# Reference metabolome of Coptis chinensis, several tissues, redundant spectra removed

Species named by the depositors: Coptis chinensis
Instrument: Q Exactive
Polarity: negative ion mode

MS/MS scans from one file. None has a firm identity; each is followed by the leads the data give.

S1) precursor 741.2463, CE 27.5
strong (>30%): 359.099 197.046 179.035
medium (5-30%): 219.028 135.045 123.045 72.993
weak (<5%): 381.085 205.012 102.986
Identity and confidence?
Fragments with one fitting formula: 123.045 C7H7O2-, 72.993 C2HO3-. Tentative formulas, best first: C34H45O16S-, score 0.21.

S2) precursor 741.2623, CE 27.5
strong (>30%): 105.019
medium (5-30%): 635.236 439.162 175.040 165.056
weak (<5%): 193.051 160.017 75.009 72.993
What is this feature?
Ion formula probably C34H45O18-.
Peak assignments: 75.009 C2H3O3- | 105.019 C3H5O4- | 165.056 C9H9O3- | 175.040 C10H7O3- | 439.162 C21H27O10- | 635.236 C31H39O14-

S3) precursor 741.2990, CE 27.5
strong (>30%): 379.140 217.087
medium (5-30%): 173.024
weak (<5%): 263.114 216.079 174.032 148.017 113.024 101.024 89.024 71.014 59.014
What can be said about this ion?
Tentative formulas, best first: C35H49O17-, score 0.60. Top candidate: [M-H]- of C35H50O17. Under C35H49O17-: assigned ions: 379.140 C19H23O8-, 263.114 C11H19O7-, 217.087 C13H13O3-, 101.024 C4H5O3-.

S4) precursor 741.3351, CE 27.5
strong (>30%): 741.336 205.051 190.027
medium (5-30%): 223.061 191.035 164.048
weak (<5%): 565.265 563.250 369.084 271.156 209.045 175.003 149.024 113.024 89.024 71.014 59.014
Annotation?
Ion C36H53O16-, likely [M-H]- of C36H54O16; structure open.
Peak assignments: 59.014 C2H3O2- | 149.024 C8H5O3- | 164.048 C9H8O3-• | 190.027 C10H6O4-• | 191.035 C10H7O4- | 205.051 C11H9O4- | 209.045 C10H9O5- | 223.061 C11H11O5- | 271.156 C14H23O5- | 369.084 C16H17O10- | 565.265 C29H41O11- | 741.336 C36H53O16- precursor

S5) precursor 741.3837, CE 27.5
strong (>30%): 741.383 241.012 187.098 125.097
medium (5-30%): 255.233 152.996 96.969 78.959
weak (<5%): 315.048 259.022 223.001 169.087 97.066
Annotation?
Likely the lipid PI 25:1;O2 (C34H63O15P, [M-H]-).
Peak assignments: 78.959 O3P- | 96.969 H2O4P- | 97.066 C6H9O- | 125.097 C8H13O- | 152.996 C3H6O5P- | 187.098 C9H15O4- | 223.001 C6H8O7P- | 241.012 C6H10O8P- | 255.233 C16H31O2- | 741.383 C34H62O15P- precursor

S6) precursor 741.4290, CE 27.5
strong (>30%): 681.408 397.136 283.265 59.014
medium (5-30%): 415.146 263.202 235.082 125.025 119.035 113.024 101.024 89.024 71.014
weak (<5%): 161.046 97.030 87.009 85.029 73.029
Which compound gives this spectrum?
Neutral losses: C2H4O2 to 681.408. Fragments with one fitting formula: 125.025 C6H5O3-, 113.024 C5H5O3-, 101.024 C4H5O3-, 89.024 C3H5O3-, 71.014 C3H3O2-, 59.014 C2H3O2-.

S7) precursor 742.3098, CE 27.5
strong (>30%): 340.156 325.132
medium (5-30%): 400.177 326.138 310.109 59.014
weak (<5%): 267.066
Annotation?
Fragments with one fitting formula: 59.014 C2H3O2-. Tentative formulas, best first: C38H48NO14-, score 0.10.

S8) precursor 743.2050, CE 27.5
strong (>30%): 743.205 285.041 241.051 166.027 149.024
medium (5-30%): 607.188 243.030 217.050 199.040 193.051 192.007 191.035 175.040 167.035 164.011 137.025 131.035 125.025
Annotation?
Ion C32H39O20-, likely [M-H]- of C32H40O20; structure open.
Peak assignments: 125.025 C6H5O3- | 131.035 C5H7O4- | 137.025 C7H5O3- | 149.024 C8H5O3- | 166.027 C8H6O4-• | 167.035 C8H7O4- | 175.040 C10H7O3- | 191.035 C10H7O4- | 193.051 C10H9O4- | 199.040 C12H7O3- | 217.050 C12H9O4- | 241.051 C14H9O4- | 243.030 C13H7O5- | 285.041 C15H9O6- | 607.188 C25H35O17- | 743.205 C32H39O20- precursor

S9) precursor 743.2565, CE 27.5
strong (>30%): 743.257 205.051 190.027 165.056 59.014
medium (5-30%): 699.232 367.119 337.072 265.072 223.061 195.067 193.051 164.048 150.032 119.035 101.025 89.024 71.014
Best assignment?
Ion formula probably C37H43O16-.
Peak assignments: 59.014 C2H3O2- | 71.014 C3H3O2- | 89.024 C3H5O3- | 101.025 C4H5O3- | 119.035 C4H7O4- | 150.032 C8H6O3-• | 164.048 C9H8O3-• | 165.056 C9H9O3- | 190.027 C10H6O4-• | 193.051 C10H9O4- | 195.067 C10H11O4- | 205.051 C11H9O4- | 223.061 C11H11O5- | 265.072 C13H13O6- | 337.072 C19H13O6- | 367.119 C21H19O6- | 699.232 C35H39O15- loss of C2H4O | 743.257 C37H43O16- precursor

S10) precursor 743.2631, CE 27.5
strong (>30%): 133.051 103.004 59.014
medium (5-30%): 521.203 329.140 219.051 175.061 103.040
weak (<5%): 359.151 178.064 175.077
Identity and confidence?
Fragments with one fitting formula: 103.040 C4H7O3-, 103.004 C3H3O4-, 59.014 C2H3O2-. Tentative formulas, best first: C31H43N4O17-, score 0.30; C41H44O11P-, score 0.30.

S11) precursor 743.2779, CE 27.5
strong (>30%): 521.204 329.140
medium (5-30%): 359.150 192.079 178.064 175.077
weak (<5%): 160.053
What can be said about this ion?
Tentatively Clemastanin B, COc1cc(CC2COC(c3ccc(OC4OC(CO)C(O)C(O)C4O)c(OC)c3)C2CO)ccc1OC1OC(CO)C(O)C(O)C1O or a related isomer (C32H44O16, [M+CH3COO]-). Class: Lignan glycosides.
Peak assignments: 175.077 C11H11O2- | 329.140 C19H21O5- | 359.150 C20H23O6- | 521.204 C26H33O11-
Ranked candidates for C32H44O16 [M+CH3COO]-: Clemastanin B, COc1cc(CC2COC(c3ccc(OC4OC(CO)C(O)C(O)C4O)c(OC)c3)C2CO)ccc1OC1OC(CO)C(O)C(O)C1O 0.52 | COc1cc(CC2COCC2C(O)c2ccc(OC3OC(CO)C(O)C(O)C3O)c(OC)c2)ccc1OC1OC(CO)C(O)C(O)C1O 0.04 | other 0.44

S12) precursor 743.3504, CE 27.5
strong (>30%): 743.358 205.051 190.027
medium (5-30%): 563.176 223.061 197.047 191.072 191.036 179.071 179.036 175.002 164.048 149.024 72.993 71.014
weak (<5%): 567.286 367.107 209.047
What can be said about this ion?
Fragments with one fitting formula: 72.993 C2HO3-, 71.014 C3H3O2-.

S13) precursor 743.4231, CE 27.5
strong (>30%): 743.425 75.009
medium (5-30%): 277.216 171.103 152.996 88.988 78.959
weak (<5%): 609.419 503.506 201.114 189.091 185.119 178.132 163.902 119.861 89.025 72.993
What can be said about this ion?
Fragments with one fitting formula: 171.103 C9H15O3-, 75.009 C2H3O3-.

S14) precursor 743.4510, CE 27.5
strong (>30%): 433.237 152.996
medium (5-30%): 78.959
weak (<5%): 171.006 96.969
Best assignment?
Ion formula probably C39H68O11P-.
Peak assignments: 78.959 O3P- | 152.996 C3H6O5P- | 433.237 C21H38O7P-

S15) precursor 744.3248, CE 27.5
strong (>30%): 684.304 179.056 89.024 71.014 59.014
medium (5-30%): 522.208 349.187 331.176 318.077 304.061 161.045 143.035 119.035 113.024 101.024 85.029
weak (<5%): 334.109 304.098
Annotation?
Ion formula probably C38H50NO14-.
Peak assignments: 59.014 C2H3O2- | 71.014 C3H3O2- | 85.029 C4H5O2- | 89.024 C3H5O3- | 101.024 C4H5O3- | 113.024 C5H5O3- | 119.035 C4H7O4- | 143.035 C6H7O4- | 161.045 C6H9O5- | 179.056 C6H11O6- | 304.061 C18H10NO4- | 304.098 C19H14NO3- | 318.077 C19H12NO4- | 331.176 C16H27O7- | 349.187 C16H29O8- | 684.304 C36H46NO12- loss of C2H4O2
